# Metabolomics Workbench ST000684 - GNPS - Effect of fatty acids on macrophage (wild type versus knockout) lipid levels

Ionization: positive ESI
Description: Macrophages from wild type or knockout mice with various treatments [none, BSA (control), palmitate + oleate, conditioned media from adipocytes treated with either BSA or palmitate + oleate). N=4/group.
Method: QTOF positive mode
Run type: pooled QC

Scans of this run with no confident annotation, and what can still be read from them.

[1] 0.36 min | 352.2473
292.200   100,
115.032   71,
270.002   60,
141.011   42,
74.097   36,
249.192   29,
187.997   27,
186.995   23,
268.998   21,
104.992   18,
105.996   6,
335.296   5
Best ion formula, uncertain: C20H34NO4+. This spectrum alone may not be enough to confirm it.

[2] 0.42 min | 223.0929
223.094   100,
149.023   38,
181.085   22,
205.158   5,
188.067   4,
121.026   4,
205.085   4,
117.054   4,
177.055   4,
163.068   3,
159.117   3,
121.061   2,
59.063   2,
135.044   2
Small ions: 117.054 C5H9O3+.

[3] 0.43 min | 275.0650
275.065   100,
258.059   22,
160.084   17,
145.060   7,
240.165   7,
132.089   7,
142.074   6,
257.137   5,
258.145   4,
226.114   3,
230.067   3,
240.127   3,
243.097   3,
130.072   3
Small ions: 145.060 C5H9N2O3+.
